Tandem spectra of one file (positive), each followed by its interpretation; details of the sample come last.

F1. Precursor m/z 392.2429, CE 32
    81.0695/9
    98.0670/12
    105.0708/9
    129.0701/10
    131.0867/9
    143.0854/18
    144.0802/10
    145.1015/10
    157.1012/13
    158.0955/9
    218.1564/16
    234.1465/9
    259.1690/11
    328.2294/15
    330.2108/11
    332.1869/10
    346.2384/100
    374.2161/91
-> Best ion formula, uncertain: C22H34NO5+. (p = 0.84) The spectrum may be mixed. Retention time: 9.4 min.
Fragment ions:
  346.2384 C21H32NO3+ (loss of CH2O2)
  332.1869 C19H26NO4+ (loss of C3H8O)
  259.1690 C17H23O2+ (loss of C5H11NO3)
  157.1012 C12H13+
  145.1015 C11H13+
  144.0802 C10H10N+
  143.0854 C11H11+
  129.0701 C10H9+
  105.0708 C8H9+
  81.0695 C6H9+

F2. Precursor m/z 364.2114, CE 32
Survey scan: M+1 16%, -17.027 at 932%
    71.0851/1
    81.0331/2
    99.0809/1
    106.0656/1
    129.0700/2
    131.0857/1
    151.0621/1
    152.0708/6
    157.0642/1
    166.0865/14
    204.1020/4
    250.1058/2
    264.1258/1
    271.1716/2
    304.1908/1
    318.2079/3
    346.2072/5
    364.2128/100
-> C20H30NO5+; most likely C20H29NO5 as [M+H]+. No structure assigned. (p = 0.82). Retention time: 9.4 min.
Fragment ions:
  364.2128 precursor
  304.1908 C18H26NO3+ (loss of C2H4O2)
  204.1020 C12H14NO2+ (loss of C8H16O3)
  166.0865 C9H12NO2+ (loss of C11H18O3)
  157.0642 C11H9O+
  152.0708 C8H10NO2+
  131.0857 C10H11+
  129.0700 C10H9+
  106.0656 C7H8N+
  99.0809 C6H11O+
  81.0331 C5H5O+
  71.0851 C5H11+

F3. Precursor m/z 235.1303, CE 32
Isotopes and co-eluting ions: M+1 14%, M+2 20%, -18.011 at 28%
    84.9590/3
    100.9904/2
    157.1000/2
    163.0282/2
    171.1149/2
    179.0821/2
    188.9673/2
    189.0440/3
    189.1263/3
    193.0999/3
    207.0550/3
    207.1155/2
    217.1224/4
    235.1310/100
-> Best ion formula, uncertain: C12H20NaO3+. This scan alone may not settle the call. Retention time: 9.4 min.

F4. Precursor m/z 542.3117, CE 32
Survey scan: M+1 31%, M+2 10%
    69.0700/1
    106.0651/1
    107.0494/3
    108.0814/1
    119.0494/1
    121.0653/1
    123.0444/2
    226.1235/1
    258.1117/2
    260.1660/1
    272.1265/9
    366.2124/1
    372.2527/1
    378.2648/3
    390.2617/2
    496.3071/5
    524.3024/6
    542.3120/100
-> C31H44NO7+; most likely C31H43NO7 as [M+H]+. No structure assigned. (p = 0.90). Retention time: 9.4 min.
Fragment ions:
  542.3120 precursor
  524.3024 C31H42NO6+ (loss of H2O)
  496.3071 C30H42NO5+ (loss of CH2O2)
  378.2648 C22H36NO4+ (loss of C9H8O3)
  372.2527 C23H34NO3+ (loss of C8H10O4)
  272.1265 C13H20O6+•
  258.1117 C15H16NO3+
  226.1235 C15H16NO+
  123.0444 C7H7O2+
  121.0653 C8H9O+
  119.0494 C8H7O+
  108.0814 C7H10N+
  107.0494 C7H7O+
  106.0651 C7H8N+
  69.0700 C5H9+

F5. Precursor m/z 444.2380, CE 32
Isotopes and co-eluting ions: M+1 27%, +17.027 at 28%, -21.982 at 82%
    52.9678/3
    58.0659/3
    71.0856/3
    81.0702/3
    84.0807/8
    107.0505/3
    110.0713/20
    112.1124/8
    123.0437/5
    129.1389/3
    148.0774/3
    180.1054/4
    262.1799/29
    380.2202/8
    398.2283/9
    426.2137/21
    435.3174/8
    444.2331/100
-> Low-mass fragments fit 129.1389 C7H17N2+, 112.1124 C7H14N+, 110.0713 C5H8N3+, 84.0807 C5H10N+, 81.0702 C6H9+, 71.0856 C5H11+. Retention time: 9.4 min.

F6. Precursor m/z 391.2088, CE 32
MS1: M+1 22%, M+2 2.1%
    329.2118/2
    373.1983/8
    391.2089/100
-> Ion formula C20H32NaO6+; adduct and structure open. (p = 0.96). Retention time: 9.4 min.
Fragment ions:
  391.2089 precursor
  373.1983 C20H30NaO5+ (loss of H2O)

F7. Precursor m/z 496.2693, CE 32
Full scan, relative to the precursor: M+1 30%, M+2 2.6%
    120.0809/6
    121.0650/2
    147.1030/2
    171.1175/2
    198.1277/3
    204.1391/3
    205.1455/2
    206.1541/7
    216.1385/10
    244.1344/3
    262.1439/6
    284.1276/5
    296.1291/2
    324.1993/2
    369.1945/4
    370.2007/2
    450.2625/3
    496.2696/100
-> Best ion formula, uncertain: C29H38NO6+. (p = 0.81). Retention time: 9.4 min.
Fragment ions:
  496.2696 precursor
  370.2007 C22H28NO4+ (loss of C7H10O2)
  369.1945 C22H27NO4+•
  296.1291 C18H18NO3+
  284.1276 C17H18NO3+
  262.1439 C15H20NO3+
  244.1344 C15H18NO2+
  216.1385 C14H18NO+
  206.1541 C13H20NO+
  205.1455 C13H19NO+•
  204.1391 C13H18NO+
  198.1277 C14H16N+
  171.1175 C13H15+
  121.0650 C8H9O+
  120.0809 C8H10N+

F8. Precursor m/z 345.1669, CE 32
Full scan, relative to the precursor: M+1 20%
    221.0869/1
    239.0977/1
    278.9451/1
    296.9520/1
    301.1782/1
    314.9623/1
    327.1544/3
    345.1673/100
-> Ion formula C18H26NaO5+; adduct and structure open. This scan alone may not settle the call. Retention time: 9.4 min.

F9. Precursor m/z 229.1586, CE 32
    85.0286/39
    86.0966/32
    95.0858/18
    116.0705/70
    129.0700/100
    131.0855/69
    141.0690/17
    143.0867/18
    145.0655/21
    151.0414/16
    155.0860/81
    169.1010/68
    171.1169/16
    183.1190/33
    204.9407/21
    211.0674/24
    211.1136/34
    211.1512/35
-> Low-mass fragments fit 171.1169 C13H15+, 169.1010 C13H13+, 155.0860 C12H11+, 131.0855 C10H11+, 129.0700 C10H9+, 95.0858 C7H11+. The spectrum may be mixed. Retention time: 9.4 min.

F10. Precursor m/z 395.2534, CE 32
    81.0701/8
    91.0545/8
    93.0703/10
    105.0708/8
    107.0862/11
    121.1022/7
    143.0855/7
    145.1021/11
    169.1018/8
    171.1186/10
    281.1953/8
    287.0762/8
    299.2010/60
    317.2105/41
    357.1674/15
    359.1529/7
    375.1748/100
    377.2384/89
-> Low-mass fragments fit 169.1018 C13H13+, 143.0855 C11H11+, 107.0862 C8H11+, 93.0703 C7H9+, 91.0545 C7H7+, 81.0701 C6H9+. The spectrum may be mixed. Retention time: 9.4 min.

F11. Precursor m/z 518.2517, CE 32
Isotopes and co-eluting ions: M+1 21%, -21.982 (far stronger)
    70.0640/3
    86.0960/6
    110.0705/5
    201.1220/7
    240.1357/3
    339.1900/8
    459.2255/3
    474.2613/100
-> Neutral losses: CO2 to 474.2613. Low-mass fragments fit 86.0960 C5H12N+. Retention time: 9.4 min.

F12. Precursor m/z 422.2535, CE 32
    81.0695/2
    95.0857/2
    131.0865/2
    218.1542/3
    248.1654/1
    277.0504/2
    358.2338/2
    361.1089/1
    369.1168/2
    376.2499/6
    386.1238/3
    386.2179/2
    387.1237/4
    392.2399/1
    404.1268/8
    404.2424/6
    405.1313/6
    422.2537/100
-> Best ion formula, uncertain: C23H36NO6+. The spectrum may be mixed. Retention time: 9.5 min.

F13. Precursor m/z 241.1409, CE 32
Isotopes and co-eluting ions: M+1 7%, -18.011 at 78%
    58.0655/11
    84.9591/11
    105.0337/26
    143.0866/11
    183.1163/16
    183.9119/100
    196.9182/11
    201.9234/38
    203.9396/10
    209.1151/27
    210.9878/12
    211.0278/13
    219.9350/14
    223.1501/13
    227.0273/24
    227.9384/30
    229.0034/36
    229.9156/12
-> Best ion formula, uncertain: C17H19O+. The selected precursor is its M+2 isotope peak. Retention time: 9.5 min.

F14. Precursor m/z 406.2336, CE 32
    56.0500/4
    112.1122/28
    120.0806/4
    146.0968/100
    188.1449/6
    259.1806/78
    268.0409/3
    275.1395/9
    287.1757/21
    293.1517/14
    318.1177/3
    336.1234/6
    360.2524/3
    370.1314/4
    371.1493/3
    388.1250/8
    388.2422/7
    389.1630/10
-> Best ion formula, uncertain: C21H32N3O5+. (p = 0.71) The spectrum may be mixed. Retention time: 9.5 min.
Fragment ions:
  293.1517 C18H19N3O+•
  287.1757 C17H23N2O2+ (loss of C4H9NO3)
  275.1395 C15H19N2O3+ (loss of C6H13NO2)
  259.1806 C16H23N2O+ (loss of C5H9NO4)
  146.0968 C10H12N+
  120.0806 C8H10N+
  112.1122 C7H14N+

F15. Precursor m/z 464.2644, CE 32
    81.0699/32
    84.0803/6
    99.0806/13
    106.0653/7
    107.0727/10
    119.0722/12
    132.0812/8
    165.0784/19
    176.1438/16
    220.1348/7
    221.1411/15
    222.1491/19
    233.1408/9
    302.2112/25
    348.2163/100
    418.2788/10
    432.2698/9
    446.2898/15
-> Ranked ion formulas (unconfirmed): C25H38NO7+, score 0.74. If C25H38NO7+: fragments: 348.2163 C20H30NO4+, 302.2112 C19H28NO2+, 222.1491 C13H20NO2+, 176.1438 C12H18N+, 99.0806 C6H11O+, 81.0699 C6H9+. The spectrum may be mixed. Retention time: 9.5 min.

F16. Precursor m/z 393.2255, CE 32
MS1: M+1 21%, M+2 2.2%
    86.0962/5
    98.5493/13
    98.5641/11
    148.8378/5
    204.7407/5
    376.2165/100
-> Best ion formula, uncertain: C20H34NaO6+. This scan alone may not settle the call. Much of the strong signal is not assigned to this ion. Retention time: 9.5 min.

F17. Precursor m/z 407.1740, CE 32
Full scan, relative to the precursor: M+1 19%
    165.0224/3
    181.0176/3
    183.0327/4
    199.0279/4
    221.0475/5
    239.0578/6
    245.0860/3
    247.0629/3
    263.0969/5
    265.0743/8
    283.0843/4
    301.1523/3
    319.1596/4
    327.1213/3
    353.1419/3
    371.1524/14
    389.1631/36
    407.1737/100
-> Neutral losses: H2O to 389.1631, 2 H2O to 371.1524. Retention time: 9.5 min.

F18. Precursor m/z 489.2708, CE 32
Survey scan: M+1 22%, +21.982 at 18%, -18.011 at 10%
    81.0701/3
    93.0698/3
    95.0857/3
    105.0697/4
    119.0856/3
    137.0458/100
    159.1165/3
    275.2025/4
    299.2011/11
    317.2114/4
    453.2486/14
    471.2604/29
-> Best ion formula, uncertain: C25H37N4O6+. (p = 0.69). Retention time: 9.5 min.
Fragment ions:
  471.2604 C25H35N4O5+ (loss of H2O)
  453.2486 C25H33N4O4+ (loss of 2 H2O)
  317.2114 C20H29O3+ (loss of C5H8N4O3)
  299.2011 C20H27O2+ (loss of C5H10N4O4)
  137.0458 C5H5N4O+

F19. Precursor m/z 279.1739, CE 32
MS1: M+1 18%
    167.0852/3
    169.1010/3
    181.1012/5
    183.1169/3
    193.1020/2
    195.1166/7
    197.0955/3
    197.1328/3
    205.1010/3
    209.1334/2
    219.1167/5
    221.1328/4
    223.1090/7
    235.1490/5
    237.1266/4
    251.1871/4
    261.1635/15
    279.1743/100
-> Tentatively the lipid FA 20:8 (C20H24O2, [M+H-H2O]+). (p = 0.54). Retention time: 9.5 min.
Fragment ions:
  279.1743 precursor
  261.1635 C20H21+ (loss of H2O)
  237.1266 C17H17O+ (loss of C3H6)
  235.1490 C18H19+ (loss of C2H4O)
  221.1328 C17H17+ (loss of C3H6O)
  219.1167 C17H15+ (loss of C3H8O)
  209.1334 C16H17+ (loss of C4H6O)
  205.1010 C16H13+ (loss of C4H10O)
  197.1328 C15H17+ (loss of C5H6O)
  197.0955 C14H13O+ (loss of C6H10)
  195.1166 C15H15+ (loss of C5H8O)
  193.1020 C15H13+ (loss of C5H10O)
  183.1169 C14H15+ (loss of C6H8O)
  181.1012 C14H13+ (loss of C6H10O)
  169.1010 C13H13+ (loss of C7H10O)
  167.0852 C13H11+ (loss of C7H12O)

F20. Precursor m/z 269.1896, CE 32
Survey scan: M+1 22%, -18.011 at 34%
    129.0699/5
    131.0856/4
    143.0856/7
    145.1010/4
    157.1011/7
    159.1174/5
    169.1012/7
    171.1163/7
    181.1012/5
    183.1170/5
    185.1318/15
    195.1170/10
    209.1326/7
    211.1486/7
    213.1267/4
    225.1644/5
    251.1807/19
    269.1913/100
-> Ion formula C19H25O+; adduct and structure open. Likely class: Steroids and steroid derivatives. (p = 1.00). Retention time: 9.5 min.
Fragment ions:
  269.1913 precursor
  225.1644 C17H21+ (loss of C2H4O)
  213.1267 C15H17O+ (loss of C4H8)
  211.1486 C16H19+ (loss of C3H6O)
  209.1326 C16H17+ (loss of C3H8O)
  195.1170 C15H15+ (loss of C4H10O)
  185.1318 C14H17+ (loss of C5H8O)
  183.1170 C14H15+ (loss of C5H10O)
  181.1012 C14H13+ (loss of C5H12O)
  171.1163 C13H15+ (loss of C6H10O)
  169.1012 C13H13+ (loss of C6H12O)
  159.1174 C12H15+ (loss of C7H10O)
  157.1011 C12H13+ (loss of C7H12O)
  145.1010 C11H13+ (loss of C8H12O)
  143.0856 C11H11+ (loss of C8H14O)
  131.0856 C10H11+ (loss of C9H14O)
  129.0699 C10H9+ (loss of C9H16O)

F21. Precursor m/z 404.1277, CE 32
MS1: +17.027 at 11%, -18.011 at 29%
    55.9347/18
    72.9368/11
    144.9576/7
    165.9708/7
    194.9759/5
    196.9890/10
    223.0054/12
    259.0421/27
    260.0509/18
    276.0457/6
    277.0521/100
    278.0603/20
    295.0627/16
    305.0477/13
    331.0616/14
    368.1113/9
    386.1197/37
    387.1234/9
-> Likely iron adduct ion: FeC17H31NO4Cl+. (p = 0.86). Retention time: 9.5 min.

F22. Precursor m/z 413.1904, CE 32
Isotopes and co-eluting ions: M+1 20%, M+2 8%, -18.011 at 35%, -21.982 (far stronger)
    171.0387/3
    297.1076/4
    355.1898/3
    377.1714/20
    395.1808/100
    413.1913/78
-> Neutral losses: H2O to 395.1808. Retention time: 9.5 min.

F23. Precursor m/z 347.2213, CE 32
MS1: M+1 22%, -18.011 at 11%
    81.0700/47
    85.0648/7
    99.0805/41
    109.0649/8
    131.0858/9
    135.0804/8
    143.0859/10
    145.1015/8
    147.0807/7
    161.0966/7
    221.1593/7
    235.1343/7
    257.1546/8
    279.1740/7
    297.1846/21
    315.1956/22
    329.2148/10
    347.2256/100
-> Neutral losses: CH4O to 315.1956. Ranked ion formulas (unconfirmed): C21H31O4+, score 0.87. The first would be C21H30O4 as [M+H]+. If C21H31O4+: fragment formulas: 315.1956 C20H27O3+, 297.1846 C20H25O2+, 279.1740 C20H23O+, 257.1546 C17H21O2+, 161.0966 C11H13O+, 147.0807 C10H11O+, 145.1015 C11H13+, 143.0859 C11H11+, 135.0804 C9H11O+, 131.0858 C10H11+, 109.0649 C7H9O+, 99.0805 C6H11O+, 85.0648 C5H9O+, 81.0700 C6H9+. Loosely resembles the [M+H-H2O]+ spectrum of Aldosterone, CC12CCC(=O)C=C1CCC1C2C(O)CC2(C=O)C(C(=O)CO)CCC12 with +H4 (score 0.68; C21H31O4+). Retention time: 9.5 min.

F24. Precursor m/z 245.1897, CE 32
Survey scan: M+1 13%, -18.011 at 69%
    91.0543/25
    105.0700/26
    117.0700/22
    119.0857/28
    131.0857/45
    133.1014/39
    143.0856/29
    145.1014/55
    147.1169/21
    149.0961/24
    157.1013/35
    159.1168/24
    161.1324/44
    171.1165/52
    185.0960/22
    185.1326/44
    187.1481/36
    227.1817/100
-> Low-mass fragments fit 171.1165 C13H15+, 161.1324 C12H17+, 159.1168 C12H15+, 157.1013 C12H13+, 149.0961 C10H13O+, 147.1169 C11H15+, 145.1014 C11H13+, 143.0856 C11H11+, 133.1014 C10H13+, 131.0857 C10H11+, 119.0857 C9H11+, 117.0700 C9H9+, 105.0700 C8H9+, 91.0543 C7H7+. Retention time: 9.5 min.

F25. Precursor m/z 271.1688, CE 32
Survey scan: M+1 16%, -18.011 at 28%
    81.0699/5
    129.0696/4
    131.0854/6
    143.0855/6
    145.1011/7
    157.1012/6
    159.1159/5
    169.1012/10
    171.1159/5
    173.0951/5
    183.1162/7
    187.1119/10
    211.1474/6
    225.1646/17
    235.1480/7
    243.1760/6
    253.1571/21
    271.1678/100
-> Neutral losses: 2 H2O to 235.1480, CH2O2 to 225.1646, C2H4O2 to 211.1474. Low-mass fragments fit 169.1012 C13H13+, 157.1012 C12H13+, 145.1011 C11H13+, 143.0855 C11H11+, 131.0854 C10H11+, 129.0696 C10H9+, 81.0699 C6H9+. Retention time: 9.5 min.

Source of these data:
Species: Homo sapiens
Instrument: Thermo Q Exactive HF-X Orbitrap
Study design: Pilot study testing the feasibility of untargeted metabolomics on human seminal plasma from a cohort on environmental effects on sperm and development. Samples are grouped by semen quality and live birth outcome, alongside NIST plasma reference material and pooled QC samples.
Clinical group: normal semen quality
Material: seminal plasma
Birth outcome: Not-live birth
Sample: seminal quality: NSQ
Study: Sperm Environmental Epigenetics and Development Study (SEEDS)
Accession: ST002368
